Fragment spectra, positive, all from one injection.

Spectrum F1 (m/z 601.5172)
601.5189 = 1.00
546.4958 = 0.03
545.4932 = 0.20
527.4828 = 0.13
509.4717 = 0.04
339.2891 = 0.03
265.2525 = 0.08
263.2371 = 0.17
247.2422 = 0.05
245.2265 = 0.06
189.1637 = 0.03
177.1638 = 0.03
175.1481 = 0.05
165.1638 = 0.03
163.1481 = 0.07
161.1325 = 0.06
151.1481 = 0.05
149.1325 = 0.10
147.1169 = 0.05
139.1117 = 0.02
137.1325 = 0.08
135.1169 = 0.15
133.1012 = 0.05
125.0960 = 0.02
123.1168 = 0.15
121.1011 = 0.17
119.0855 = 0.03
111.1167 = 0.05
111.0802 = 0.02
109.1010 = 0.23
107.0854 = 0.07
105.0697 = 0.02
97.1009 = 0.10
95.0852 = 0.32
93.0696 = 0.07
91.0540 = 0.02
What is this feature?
Best ion formula, uncertain: C39H69O4+. (p = 0.85). RT 1339 s.

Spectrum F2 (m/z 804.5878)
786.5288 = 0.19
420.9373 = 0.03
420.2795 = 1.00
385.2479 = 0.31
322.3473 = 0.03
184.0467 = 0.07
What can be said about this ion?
The ion is C47H83NO7P+. Class: Glycerophospholipids. A better scan would help confirm this. (p = 0.98). RT 1356 s.

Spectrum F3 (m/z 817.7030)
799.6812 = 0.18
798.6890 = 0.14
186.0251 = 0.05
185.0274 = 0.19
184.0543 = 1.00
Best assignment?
Best ion formula, uncertain: C47H96N2O6P+. What was isolated is the M+2 isotope of that ion. RT 1442 s.

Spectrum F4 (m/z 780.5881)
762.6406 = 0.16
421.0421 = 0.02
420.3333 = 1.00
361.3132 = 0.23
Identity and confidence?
Best ion formula, uncertain: C45H83NO7P+. RT 1372 s.

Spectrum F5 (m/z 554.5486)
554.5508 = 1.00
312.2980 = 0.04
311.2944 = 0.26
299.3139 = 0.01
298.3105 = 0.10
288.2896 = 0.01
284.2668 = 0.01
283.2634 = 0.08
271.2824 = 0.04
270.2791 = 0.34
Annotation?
Best ion formula, uncertain: C35H72NO3+. A better scan would help confirm this. (p = 0.80). RT 1432 s.

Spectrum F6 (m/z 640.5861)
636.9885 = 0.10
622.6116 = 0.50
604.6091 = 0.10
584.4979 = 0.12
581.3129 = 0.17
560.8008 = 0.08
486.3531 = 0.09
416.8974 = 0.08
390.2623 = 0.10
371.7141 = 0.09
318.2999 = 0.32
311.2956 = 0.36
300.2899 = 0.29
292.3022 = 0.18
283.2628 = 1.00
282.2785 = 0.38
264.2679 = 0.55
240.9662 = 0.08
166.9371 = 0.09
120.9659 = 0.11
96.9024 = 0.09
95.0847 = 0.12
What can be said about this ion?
Best ion formula, uncertain: C39H78NO5+. A better scan would help confirm this. (p = 0.71). RT 1448 s.

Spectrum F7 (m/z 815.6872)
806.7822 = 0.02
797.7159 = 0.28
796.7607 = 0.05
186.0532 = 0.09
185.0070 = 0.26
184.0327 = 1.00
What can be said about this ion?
Best ion formula, uncertain: C47H94N2O6P+. What was isolated is the M+2 isotope of that ion. RT 1385 s.

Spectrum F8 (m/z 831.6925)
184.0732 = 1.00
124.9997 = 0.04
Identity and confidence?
Likely formula C47H95N2O7P ([M+H]+, ion C47H96N2O7P+). (p = 0.83). RT 1341 s.

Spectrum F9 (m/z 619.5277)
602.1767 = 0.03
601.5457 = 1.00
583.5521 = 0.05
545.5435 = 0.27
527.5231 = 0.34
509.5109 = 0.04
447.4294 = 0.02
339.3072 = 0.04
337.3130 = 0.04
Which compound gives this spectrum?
Likely inorganic or metal-containing ion. (p = 0.80). RT 1340 s.

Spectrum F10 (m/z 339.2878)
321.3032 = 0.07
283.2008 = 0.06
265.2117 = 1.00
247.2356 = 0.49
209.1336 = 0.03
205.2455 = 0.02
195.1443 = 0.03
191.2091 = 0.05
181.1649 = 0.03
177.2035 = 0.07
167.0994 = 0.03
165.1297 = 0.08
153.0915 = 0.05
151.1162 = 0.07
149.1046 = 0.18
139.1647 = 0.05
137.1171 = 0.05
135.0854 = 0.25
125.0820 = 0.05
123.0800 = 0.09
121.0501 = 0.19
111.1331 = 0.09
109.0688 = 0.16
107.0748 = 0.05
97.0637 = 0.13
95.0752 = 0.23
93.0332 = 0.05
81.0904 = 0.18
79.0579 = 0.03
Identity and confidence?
The ion is C21H39O3+. A better scan would help confirm this. Much of the strong signal is not assigned to this ion. RT 1393 s.

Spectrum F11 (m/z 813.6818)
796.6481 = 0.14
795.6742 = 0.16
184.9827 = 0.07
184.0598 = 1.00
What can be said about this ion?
Losses from the precursor: H2O to 795.6742. Best ion formula, uncertain: C47H94N2O6P+. RT 1376 s.

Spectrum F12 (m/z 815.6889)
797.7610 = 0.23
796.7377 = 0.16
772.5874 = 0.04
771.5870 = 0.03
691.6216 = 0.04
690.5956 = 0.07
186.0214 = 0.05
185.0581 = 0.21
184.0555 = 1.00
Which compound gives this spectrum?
Best ion formula, uncertain: C47H94N2O6P+. What was isolated is the M+2 isotope of that ion. RT 1368 s.

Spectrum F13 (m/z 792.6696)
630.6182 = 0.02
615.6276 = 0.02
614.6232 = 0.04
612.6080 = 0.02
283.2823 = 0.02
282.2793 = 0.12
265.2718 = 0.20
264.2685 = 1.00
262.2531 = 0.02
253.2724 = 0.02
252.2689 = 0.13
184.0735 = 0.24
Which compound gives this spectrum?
Fragments: 282.2793 C18H36NO+, 264.2685 C18H34N+, 252.2689 C17H34N+. A weak lead: HexCer 42:2;O2, C48H91NO8, [M+H-H2O]+. (p = 0.70). RT 1398 s.

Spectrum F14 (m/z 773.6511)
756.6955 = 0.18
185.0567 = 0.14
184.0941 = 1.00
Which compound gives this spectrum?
Best ion formula, uncertain: C44H90N2O6P+. RT 1355 s.

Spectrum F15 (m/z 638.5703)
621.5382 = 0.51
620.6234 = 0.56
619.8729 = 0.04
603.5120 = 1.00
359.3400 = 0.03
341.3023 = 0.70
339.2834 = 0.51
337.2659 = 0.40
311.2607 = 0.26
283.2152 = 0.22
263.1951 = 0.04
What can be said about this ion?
The ion is C39H76NO5+. Much of the strong signal is not assigned to this ion. RT 1401 s.

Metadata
Source: Homo sapiens
Material: plasma
Extract: modified Folch chloroform/methanol
Method: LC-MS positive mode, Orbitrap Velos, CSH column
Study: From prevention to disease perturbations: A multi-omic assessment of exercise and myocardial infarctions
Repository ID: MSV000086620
